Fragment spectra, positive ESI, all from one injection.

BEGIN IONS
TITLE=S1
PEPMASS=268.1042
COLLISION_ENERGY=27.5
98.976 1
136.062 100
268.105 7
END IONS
[M+H]+ of C10H13N5O4, probably Adenosine, Nc1ncnc2c1ncn2C1OC(CO)C(O)C1O. (p = 0.84).
Peak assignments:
  136.062: C5H6N5+ protonated adenine
  268.105: precursor
Candidates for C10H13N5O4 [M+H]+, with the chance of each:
  Adenosine, Nc1ncnc2c1ncn2C1OC(CO)C(O)C1O, p=0.84
  something else, p=0.16

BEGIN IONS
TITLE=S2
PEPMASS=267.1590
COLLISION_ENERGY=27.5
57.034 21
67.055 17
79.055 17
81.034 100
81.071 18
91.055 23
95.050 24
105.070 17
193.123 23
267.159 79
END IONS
Ion C15H23O4+, likely [M+H]+ of C15H22O4; structure open. (p = 0.75).
Peak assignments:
  57.034: C3H5O+
  67.055: C5H7+
  79.055: C6H7+
  81.034: C5H5O+
  81.071: C6H9+
  91.055: C7H7+
  95.050: C6H7O+
  105.070: C8H9+
  193.123: C12H17O2+
  267.159: precursor
Candidates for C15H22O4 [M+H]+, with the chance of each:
  O=C(CCCCCCCc1ccco1)OCC1CO1 (in silico), p=0.14
  something else, p=0.86

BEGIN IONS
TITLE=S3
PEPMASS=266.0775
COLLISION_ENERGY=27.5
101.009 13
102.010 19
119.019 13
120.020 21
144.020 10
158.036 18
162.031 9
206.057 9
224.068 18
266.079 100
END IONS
Neutral losses: C2H2O to 224.068, C2H4O2 to 206.057, C6H10O4 to 120.020.

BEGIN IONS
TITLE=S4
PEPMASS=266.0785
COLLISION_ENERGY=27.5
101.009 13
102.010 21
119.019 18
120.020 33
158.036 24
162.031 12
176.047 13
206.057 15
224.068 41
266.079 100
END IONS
Neutral losses: C2H2O to 224.068, C2H4O2 to 206.057, C6H10O4 to 120.020.

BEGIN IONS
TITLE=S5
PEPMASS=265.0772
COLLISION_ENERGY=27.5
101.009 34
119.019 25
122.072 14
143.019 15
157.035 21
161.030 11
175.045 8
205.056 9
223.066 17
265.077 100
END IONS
Neutral losses: C2H2O to 223.066, C2H4O2 to 205.056, C6H10O4 to 119.019. Low-mass fragments fit 122.072 C6H8N3+.

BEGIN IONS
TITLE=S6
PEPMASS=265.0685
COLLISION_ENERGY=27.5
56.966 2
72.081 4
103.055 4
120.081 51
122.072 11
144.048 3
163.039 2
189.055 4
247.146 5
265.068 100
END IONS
Low-mass fragments fit 122.072 C6H8N3+, 103.055 C8H7+.

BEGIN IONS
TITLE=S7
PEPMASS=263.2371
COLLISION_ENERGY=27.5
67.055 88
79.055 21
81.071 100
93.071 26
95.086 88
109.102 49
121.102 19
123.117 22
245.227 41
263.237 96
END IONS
Composition C18H31O+; not identified further. (p = 1.00).
Peak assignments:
  67.055: C5H7+
  79.055: C6H7+
  81.071: C6H9+
  93.071: C7H9+
  95.086: C7H11+
  109.102: C8H13+
  121.102: C9H13+
  123.117: C9H15+
  245.227: C18H29+
  263.237: precursor

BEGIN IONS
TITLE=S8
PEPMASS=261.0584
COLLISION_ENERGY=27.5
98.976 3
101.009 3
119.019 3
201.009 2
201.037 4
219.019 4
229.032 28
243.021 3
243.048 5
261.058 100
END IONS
Best ion formula, uncertain: C8H14NaO8+. This spectrum alone may not be enough to confirm it. (p = 0.70).
Peak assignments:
  201.037: C6H10NaO6+
  229.032: C7H10NaO7+
  243.048: C8H12NaO7+
  261.058: precursor
Candidates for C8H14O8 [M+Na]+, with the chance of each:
  COC1(C(=O)O)OC(CO)C(O)C(O)C1O, p=0.15
  mucic acid dimethyl ester, COC(=O)C(O)C(O)C(O)C(O)C(=O)OC, p=0.03
  something else, p=0.82

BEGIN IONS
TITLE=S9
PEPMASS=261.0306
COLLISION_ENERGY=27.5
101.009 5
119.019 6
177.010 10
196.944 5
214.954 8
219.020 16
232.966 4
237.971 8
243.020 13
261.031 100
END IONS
Neutral losses: H2O to 243.020, C2H2O to 219.020. Formula candidates: C10H10N2NaO3S+, score 0.10.

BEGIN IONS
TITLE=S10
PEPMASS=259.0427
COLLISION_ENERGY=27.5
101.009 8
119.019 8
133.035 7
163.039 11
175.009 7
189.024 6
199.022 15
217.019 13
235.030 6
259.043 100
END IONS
Neutral losses: C2H4O2 to 199.022.

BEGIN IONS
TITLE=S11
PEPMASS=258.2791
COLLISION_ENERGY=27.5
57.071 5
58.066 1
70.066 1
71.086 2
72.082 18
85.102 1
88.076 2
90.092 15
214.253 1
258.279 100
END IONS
[M]+ of C16H36NO; a weak lead is dodecyl-(2-hydroxyethyl)-dimethylazanium, CCCCCCCCCCCC[N+](C)(C)CCO or something close to it. Class: Organonitrogen compounds. (p = 0.68).
Peak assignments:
  57.071: C4H9+
  58.066: C3H8N+
  70.066: C4H8N+
  71.086: C5H11+
  72.082: C4H10N+
  85.102: C6H13+
  88.076: C4H10NO+
  90.092: C4H12NO+
  214.253: C14H32N+
  258.279: precursor
Candidates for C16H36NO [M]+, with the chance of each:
  dodecyl-(2-hydroxyethyl)-dimethylazanium, CCCCCCCCCCCC[N+](C)(C)CCO, p=0.68
  something else, p=0.32

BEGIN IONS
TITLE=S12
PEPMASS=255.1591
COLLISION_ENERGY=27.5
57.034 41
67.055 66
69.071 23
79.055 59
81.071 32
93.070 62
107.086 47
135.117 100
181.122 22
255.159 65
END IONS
Ion C14H23O4+, likely [M+H]+ of C14H22O4; structure open. (p = 0.72).
Peak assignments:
  57.034: C3H5O+
  67.055: C5H7+
  69.071: C5H9+
  79.055: C6H7+
  81.071: C6H9+
  93.070: C7H9+
  107.086: C8H11+
  135.117: C10H15+
  181.122: C11H17O2+
  255.159: precursor

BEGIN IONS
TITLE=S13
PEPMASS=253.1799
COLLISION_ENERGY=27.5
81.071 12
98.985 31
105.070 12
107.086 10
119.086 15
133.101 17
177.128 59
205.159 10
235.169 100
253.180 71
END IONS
Ion C15H25O3+, likely [M+H]+ of C15H24O3; structure open. (p = 0.75).
Peak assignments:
  81.071: C6H9+
  105.070: C8H9+
  107.086: C8H11+
  119.086: C9H11+
  133.101: C10H13+
  177.128: C12H17O+
  205.159: C14H21O+
  235.169: C15H23O2+
  253.180: precursor

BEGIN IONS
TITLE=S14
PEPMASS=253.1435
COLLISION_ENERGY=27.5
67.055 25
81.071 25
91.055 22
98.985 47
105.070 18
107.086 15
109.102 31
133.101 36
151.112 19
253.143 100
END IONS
Composition C14H21O4+; not identified further. (p = 0.99).
Peak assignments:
  67.055: C5H7+
  81.071: C6H9+
  91.055: C7H7+
  105.070: C8H9+
  107.086: C8H11+
  109.102: C8H13+
  133.101: C10H13+
  151.112: C10H15O+
  253.143: precursor

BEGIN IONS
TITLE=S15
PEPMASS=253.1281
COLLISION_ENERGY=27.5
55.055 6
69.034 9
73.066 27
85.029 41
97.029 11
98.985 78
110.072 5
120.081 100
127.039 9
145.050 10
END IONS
Neutral losses: C6H12O6 to 73.066. Low-mass fragments fit 120.081 C8H10N+, 110.072 C5H8N3+, 97.029 C5H5O2+, 85.029 C4H5O2+.

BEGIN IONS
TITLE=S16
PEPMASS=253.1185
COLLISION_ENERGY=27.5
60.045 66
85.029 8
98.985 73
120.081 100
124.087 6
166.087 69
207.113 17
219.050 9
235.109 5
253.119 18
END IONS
[M+H]+ of C12H16N2O4; a weak lead is Ser-phe, NC(CO)C(=O)NC(Cc1ccccc1)C(=O)O or something close to it. Class: Carboxylic acids and derivatives. (p = 0.58).
Peak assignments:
  60.045: C2H6NO+
  85.029: C4H5O2+
  120.081: C8H10N+
  166.087: C9H12NO2+
  207.113: C11H15N2O2+
  235.109: C12H15N2O3+
  253.119: precursor
Candidates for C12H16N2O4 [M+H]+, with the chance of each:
  Ser-phe, NC(CO)C(=O)NC(Cc1ccccc1)C(=O)O, p=0.58
  something else, p=0.42

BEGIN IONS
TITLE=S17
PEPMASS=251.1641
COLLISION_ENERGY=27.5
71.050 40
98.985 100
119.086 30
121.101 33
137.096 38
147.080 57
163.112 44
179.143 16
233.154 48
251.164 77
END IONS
Ion C15H23O3+, likely [M+H]+ of C15H22O3; structure open. (p = 0.80).
Peak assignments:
  71.050: C4H7O+
  119.086: C9H11+
  121.101: C9H13+
  137.096: C9H13O+
  147.080: C10H11O+
  163.112: C11H15O+
  179.143: C12H19O+
  233.154: C15H21O2+
  251.164: precursor

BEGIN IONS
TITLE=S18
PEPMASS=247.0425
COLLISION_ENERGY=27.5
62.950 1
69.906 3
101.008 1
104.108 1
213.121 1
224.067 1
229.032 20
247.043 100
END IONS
Neutral losses: H2O to 229.032. Formula candidates: C7H12NaO8+, score 0.74; C13H11O3S+, score 0.26. Top candidate: [M+Na]+ of C7H12O8.

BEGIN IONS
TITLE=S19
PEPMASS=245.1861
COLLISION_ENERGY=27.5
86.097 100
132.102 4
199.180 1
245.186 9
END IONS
[M+H]+ of C12H24N2O3; a weak lead is Leucylleucine, CC(C)CC(N)C(=O)NC(CC(C)C)C(=O)O or something close to it. Class: Carboxylic acids and derivatives. (p = 0.53).
Peak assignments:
  86.097: C5H12N+
  245.186: precursor
Candidates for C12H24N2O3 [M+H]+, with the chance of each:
  Leucylleucine, CC(C)CC(N)C(=O)NC(CC(C)C)C(=O)O, p=0.53
  H-Leu-Ile-OH, CCC(C)C(NC(=O)C(N)CC(C)C)C(=O)O, p=0.07
  H-Ile-Leu-OH, CCC(C)C(N)C(=O)NC(CC(C)C)C(=O)O, p=0.04
  something else, p=0.36

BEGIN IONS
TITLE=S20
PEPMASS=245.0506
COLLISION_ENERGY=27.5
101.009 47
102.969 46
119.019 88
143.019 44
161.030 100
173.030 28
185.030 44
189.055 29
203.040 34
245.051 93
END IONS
Neutral losses: C2H2O to 203.040, C2H4O2 to 185.030.

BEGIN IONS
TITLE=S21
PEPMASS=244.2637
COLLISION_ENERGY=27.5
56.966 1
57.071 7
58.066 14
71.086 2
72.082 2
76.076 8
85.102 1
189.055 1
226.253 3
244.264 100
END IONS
Ion C15H34NO+, likely [M+H]+ of C15H33NO; structure open. (p = 0.84).
Peak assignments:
  57.071: C4H9+
  58.066: C3H8N+
  71.086: C5H11+
  72.082: C4H10N+
  76.076: C3H10NO+
  85.102: C6H13+
  226.253: C15H32N+
  244.264: precursor

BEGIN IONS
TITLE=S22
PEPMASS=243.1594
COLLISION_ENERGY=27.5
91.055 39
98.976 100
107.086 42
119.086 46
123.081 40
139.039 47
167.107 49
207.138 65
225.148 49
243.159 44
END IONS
Best ion formula, uncertain: C13H23O4+. (p = 0.60).
Peak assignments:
  91.055: C7H7+
  107.086: C8H11+
  119.086: C9H11+
  123.081: C8H11O+
  167.107: C10H15O2+
  207.138: C13H19O2+
  225.148: C13H21O3+
  243.159: precursor

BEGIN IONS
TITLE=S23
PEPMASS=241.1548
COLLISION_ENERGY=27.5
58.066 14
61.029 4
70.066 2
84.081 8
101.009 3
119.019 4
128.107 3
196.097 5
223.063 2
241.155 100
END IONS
Best ion formula, uncertain: C12H21N2O3+. (p = 0.61).
Peak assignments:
  58.066: C3H8N+
  61.029: C2H5O2+
  70.066: C4H8N+
  84.081: C5H10N+
  128.107: C7H14NO+
  196.097: C10H14NO3+
  241.155: precursor

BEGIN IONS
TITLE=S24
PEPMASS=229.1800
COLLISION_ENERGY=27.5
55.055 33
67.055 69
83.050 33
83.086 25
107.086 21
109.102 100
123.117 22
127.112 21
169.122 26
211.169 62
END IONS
Ion C13H25O3+, likely [M+H]+ of C13H24O3; structure open. (p = 0.85).
Peak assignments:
  55.055: C4H7+
  67.055: C5H7+
  83.050: C5H7O+
  83.086: C6H11+
  107.086: C8H11+
  109.102: C8H13+
  123.117: C9H15+
  127.112: C8H15O+
  169.122: C10H17O2+
  211.169: C13H23O2+

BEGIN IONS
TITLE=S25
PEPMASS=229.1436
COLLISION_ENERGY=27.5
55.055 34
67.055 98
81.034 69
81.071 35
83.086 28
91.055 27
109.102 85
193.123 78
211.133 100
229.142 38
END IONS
Ion C12H21O4+, likely [M+H]+ of C12H20O4; structure open. (p = 0.84).
Peak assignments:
  55.055: C4H7+
  67.055: C5H7+
  81.034: C5H5O+
  81.071: C6H9+
  83.086: C6H11+
  91.055: C7H7+
  109.102: C8H13+
  193.123: C12H17O2+
  211.133: C12H19O3+
  229.142: precursor
Candidates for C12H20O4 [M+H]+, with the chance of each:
  9,12-Dioxo-dodecanoic acid, O=CCCC(=O)CCCCCCCC(=O)O, p=0.10
  something else, p=0.90

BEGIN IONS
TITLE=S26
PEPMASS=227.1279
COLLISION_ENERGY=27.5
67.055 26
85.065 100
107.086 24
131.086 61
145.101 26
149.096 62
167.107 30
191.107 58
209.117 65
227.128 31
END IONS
[M+H]+ of C12H18O4, probably 12-hydroxyjasmonic acid, O=C(O)CC1CCC(=O)C1CC=CCCO. Class: Fatty Acyls. (p = 0.88).
Peak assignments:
  67.055: C5H7+
  85.065: C5H9O+
  107.086: C8H11+
  131.086: C10H11+
  145.101: C11H13+
  149.096: C10H13O+
  167.107: C10H15O2+
  191.107: C12H15O2+
  209.117: C12H17O3+
  227.128: precursor
Candidates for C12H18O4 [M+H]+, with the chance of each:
  12-hydroxyjasmonic acid, O=C(O)CC1CCC(=O)C1CC=CCCO, p=0.88
  5-[2-(5-acetyloxolan-2-yl)ethyl]oxolan-2-one, CC(=O)C1CCC(CCC2CCC(=O)O2)O1, p=0.03
  something else, p=0.09

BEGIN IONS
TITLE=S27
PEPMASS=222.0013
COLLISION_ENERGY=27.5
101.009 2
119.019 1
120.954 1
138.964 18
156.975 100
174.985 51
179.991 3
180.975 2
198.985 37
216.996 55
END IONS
Reads as inorganic or metal-containing ion. (p = 0.80).

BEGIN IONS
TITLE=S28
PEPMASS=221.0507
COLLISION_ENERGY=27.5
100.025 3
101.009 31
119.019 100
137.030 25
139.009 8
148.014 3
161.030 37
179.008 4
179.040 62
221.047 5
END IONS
Neutral losses: C2H2O to 179.040, C2H4O2 to 161.030.

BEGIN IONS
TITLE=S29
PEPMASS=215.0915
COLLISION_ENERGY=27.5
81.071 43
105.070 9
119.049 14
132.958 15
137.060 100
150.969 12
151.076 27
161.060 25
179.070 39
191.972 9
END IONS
Ion C10H15O5+, likely [M+H]+ of C10H14O5; structure open. (p = 0.89).
Peak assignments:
  81.071: C6H9+
  105.070: C8H9+
  119.049: C8H7O+
  137.060: C8H9O2+
  151.076: C9H11O2+
  161.060: C10H9O2+
  179.070: C10H11O3+

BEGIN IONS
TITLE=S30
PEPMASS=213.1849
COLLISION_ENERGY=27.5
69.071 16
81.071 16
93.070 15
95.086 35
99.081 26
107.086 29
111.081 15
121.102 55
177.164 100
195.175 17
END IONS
Ion C13H25O2+, likely [M+H]+ of C13H24O2; structure open. (p = 0.89).
Peak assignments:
  69.071: C5H9+
  81.071: C6H9+
  93.070: C7H9+
  95.086: C7H11+
  99.081: C6H11O+
  107.086: C8H11+
  111.081: C7H11O+
  177.164: C13H21+
  195.175: C13H23O+

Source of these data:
Organism listed for the study: Gardenia jasminoides
Instrument: Q Exactive
Study: Reference metabolome of Gardenia jasminoides, several tissues, redundant spectra removed
